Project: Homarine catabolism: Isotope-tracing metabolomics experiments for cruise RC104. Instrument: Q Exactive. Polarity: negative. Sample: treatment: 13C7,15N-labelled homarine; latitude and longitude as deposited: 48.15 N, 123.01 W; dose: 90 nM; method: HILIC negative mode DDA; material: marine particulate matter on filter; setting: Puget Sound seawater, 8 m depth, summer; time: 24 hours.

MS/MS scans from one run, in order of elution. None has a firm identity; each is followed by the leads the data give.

dict(spectrum="F1", ce=35, retentionTimeS=466, z="1-", parentMz=171.0667, peaks={65.013: (31.8, "C3HN2-"), 81.044: 7.4, 89.013: 18.7, 96.959: 58.2, 105.045: (13.2, "C6H5N2- (C3H2N2 lost)"), 106.040: (9.8, "C5H4N3- (C4H3N lost)"), 127.075: 14.5, 130.040: (18.0, "C7H4N3- (C2H3N lost)"), 144.056: (44.4, "C8H6N3- (HCN lost)"), 171.067: (100.0, "C9H7N4- precursor")})
Result: Tentative composition C9H7N4-. This spectrum alone may not be enough to confirm it.
Chance of each structure for C9H8N4 [M-H]-: 2-(2-phenylhydrazinyl)propanedinitrile, N#CC(C#N)NNc1ccccc1 0.13 | CC(CC(C#N)C#N)C(C#N)C#N (in silico) 0.04 | 2-ethylpropane-1,1,3,3-tetracarbonitrile, CCC(C(C#N)C#N)C(C#N)C#N 0.04 | not listed 0.79

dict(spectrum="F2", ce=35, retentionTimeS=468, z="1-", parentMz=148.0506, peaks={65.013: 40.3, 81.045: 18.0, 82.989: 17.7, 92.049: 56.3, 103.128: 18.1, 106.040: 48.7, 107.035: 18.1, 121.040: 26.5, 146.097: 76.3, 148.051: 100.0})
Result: Losses from the precursor: HCN to 121.040, C2H2O to 106.040. By mass alone: 107.035 C4H3N4-, 106.040 C5H4N3-, 92.049 C6H6N-, 81.045 C4H5N2-.

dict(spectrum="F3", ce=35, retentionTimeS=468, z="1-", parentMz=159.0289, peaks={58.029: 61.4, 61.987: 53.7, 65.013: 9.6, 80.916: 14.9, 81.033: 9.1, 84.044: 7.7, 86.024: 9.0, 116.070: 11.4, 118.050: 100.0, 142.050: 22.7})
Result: By mass alone: 86.024 C3H4NO2-. The spectrum may be mixed.

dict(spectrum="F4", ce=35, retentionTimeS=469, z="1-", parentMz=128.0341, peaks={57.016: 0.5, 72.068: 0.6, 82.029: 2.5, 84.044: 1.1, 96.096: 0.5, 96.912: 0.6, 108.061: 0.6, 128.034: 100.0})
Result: Losses from the precursor: CO2 to 84.044, CH2O2 to 82.029. By mass alone: 84.044 C4H6NO-, 82.029 C4H4NO-.

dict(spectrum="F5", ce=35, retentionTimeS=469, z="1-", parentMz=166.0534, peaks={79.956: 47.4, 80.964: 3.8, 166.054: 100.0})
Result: Reads as inorganic or metal-containing ion. This scan alone may not settle the call.

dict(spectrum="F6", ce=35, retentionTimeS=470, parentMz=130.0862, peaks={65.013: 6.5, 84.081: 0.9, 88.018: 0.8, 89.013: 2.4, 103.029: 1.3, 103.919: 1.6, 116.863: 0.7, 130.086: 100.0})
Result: Losses from the precursor: CH2O2 to 84.081. By mass alone: 84.081 C5H10N-.

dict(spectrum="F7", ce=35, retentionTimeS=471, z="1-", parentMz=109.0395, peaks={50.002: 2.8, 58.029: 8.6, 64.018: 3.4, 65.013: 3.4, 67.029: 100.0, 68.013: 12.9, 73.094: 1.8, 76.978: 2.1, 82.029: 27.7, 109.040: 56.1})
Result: Losses from the precursor: HCN to 82.029, C2H2O to 67.029. By mass alone: 82.029 C4H4NO-, 68.013 C3H2NO-, 67.029 C3H3N2-.

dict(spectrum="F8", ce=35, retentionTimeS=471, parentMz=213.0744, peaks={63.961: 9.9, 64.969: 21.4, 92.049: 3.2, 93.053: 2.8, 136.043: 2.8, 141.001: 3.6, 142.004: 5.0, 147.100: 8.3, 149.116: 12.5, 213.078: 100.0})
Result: By mass alone: 92.049 C6H6N-. The spectrum may be mixed.
